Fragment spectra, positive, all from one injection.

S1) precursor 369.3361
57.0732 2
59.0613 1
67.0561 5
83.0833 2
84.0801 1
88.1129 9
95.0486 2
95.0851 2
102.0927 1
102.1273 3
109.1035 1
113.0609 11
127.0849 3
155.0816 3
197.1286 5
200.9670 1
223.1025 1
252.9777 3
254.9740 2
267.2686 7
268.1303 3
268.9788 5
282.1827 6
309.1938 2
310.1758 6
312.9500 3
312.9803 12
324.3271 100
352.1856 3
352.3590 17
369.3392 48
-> Small ions: 113.0609 C6H9O2+, 88.1129 C5H14N+. Formula: undetermined. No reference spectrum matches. Elutes at 297 s.

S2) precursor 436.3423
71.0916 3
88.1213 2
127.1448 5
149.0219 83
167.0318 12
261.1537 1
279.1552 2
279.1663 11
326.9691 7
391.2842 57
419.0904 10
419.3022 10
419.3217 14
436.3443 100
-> Tentative composition C26H46NO4+. This spectrum alone may not be enough to confirm it. Elutes at 300 s.

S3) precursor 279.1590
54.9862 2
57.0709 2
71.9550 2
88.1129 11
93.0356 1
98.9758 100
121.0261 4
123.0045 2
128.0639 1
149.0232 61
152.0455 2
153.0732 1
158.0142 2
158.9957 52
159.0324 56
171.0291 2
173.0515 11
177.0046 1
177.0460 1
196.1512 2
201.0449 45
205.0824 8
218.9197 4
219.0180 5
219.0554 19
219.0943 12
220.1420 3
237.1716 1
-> Reads as calcium adduct ion (CaC10H27N2O4+). Elutes at 302 s.

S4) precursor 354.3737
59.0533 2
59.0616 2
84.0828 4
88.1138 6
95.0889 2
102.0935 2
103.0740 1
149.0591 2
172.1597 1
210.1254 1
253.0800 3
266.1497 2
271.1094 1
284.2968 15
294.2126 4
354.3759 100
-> C23H48NO+; most likely C23H47NO as [M+H]+. No structure assigned. Elutes at 302 s.

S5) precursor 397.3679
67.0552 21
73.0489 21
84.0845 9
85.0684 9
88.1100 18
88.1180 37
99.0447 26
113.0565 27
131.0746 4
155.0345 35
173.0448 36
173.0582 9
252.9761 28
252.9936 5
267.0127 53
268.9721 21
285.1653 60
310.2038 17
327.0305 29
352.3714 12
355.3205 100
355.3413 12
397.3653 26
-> Precursor loses C3H6 to 355.3205. Small ions: 67.0552 C5H7+. Formula: undetermined. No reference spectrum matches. Elutes at 303 s.

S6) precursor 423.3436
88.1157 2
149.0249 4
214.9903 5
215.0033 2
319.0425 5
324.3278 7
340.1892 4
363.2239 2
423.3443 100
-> Tentative composition C24H48NaO4+. This ion alone may not settle the call. Elutes at 306 s.

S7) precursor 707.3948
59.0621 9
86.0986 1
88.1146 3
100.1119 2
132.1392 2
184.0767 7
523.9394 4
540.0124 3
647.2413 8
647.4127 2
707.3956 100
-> Small ions: 132.1392 C7H18NO+, 100.1119 C6H14N+. Formula: undetermined. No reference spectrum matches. Elutes at 312 s.

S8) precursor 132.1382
58.0666 11
72.0776 1
72.0836 3
72.0937 2
74.0655 1
86.0980 88 C5H12N+ (C2H6O lost)
90.0921 6 C4H12NO+ (C3H6 lost)
100.1128 2
114.1301 6
115.0895 2
115.1378 3
132.1390 100 C7H18NO+ precursor
-> C7H18NO+; most likely C7H17NO as [M+H]+. No structure assigned. Elutes at 320 s.
Structure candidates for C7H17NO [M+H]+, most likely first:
  N-methyl-N-propylpropan-1-amine oxide, CCC[N+](C)([O-])CCC (in silico) 0.13
  not listed 0.87

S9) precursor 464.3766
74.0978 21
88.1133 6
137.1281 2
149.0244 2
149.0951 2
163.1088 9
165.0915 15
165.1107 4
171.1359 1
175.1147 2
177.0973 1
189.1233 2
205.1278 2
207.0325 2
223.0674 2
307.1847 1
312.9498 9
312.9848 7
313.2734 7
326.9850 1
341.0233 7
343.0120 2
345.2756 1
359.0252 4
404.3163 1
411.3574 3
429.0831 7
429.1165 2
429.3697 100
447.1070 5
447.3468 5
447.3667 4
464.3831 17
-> Small ions: 88.1133 C5H14N+, 74.0978 C4H12N+. Formula: undetermined. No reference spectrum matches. Elutes at 321 s.

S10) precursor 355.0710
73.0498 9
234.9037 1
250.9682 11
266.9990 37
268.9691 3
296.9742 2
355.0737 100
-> Likely siloxane background ion. Elutes at 323 s.

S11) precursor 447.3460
57.0729 9
71.0872 5
73.0467 2
85.1012 14 C6H13+
121.0264 5
137.1046 2
137.1335 2
141.1636 16 C10H21+
149.0232 52 C8H5O3+
163.1105 2
165.0926 5 C10H13O2+
167.0343 5 C8H7O4+
167.0462 1
205.1224 2
223.0633 7
289.1808 18 C18H25O3+
307.1870 6
307.2060 1
313.2747 16 C19H37O3+
326.9567 4
326.9691 19
341.0245 5
343.0057 2
343.0184 6
343.0307 2
344.9752 5
372.9506 2
386.9667 14
387.0257 2
401.3503 4
402.9661 7
429.0770 1
429.0992 10
429.3728 34
431.0894 5
447.3484 100 C28H47O4+ precursor
-> C28H47O4+; most likely C28H46O4 as [M+H]+. No structure assigned. Class: Benzene and substituted derivatives. Elutes at 323 s.

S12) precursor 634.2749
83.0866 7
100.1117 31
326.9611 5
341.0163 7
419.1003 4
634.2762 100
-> Small ions: 100.1117 C6H14N+, 83.0866 C6H11+. Formula: undetermined. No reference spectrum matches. Elutes at 324 s.

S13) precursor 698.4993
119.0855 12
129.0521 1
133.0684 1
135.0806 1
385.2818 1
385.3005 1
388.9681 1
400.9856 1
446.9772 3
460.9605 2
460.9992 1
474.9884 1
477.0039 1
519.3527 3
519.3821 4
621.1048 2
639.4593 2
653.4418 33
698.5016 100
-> Precursor loses C2H7N to 653.4418. Small ions: 119.0855 C9H11+. Formula: undetermined. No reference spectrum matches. Elutes at 324 s.

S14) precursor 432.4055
57.0728 2
71.0870 2
81.0705 1
83.0858 1
85.1019 1
95.0866 2
97.1015 1
109.1012 1
123.1166 2
137.1332 1
305.3218 3
323.3317 14 C22H43O+
341.3427 6 C22H45O2+ (C3H9NO2 lost)
396.1068 1
397.3689 100 C25H49O3+ (H2O + NH3 lost)
415.3781 65 C25H51O4+ (NH3 lost)
432.4042 28 C25H54NO4+ precursor
-> A weak lead: MG 22:0, C25H50O4, [M+NH4]+. Elutes at 329 s.

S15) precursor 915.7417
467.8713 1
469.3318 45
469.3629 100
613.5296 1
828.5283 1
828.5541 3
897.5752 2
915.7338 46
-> Tentative composition C58H100NaO6+. This ion alone may not settle the call. Elutes at 330 s.

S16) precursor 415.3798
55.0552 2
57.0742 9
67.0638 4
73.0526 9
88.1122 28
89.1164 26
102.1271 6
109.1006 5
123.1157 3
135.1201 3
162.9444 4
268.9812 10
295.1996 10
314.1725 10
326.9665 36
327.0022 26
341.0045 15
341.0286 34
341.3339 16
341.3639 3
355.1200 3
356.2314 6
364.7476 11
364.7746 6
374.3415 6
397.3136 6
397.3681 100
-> A weak lead: MG 22:0, C25H50O4, [M+H]+. Elutes at 331 s.

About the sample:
Run type: pooled QC
Dataset: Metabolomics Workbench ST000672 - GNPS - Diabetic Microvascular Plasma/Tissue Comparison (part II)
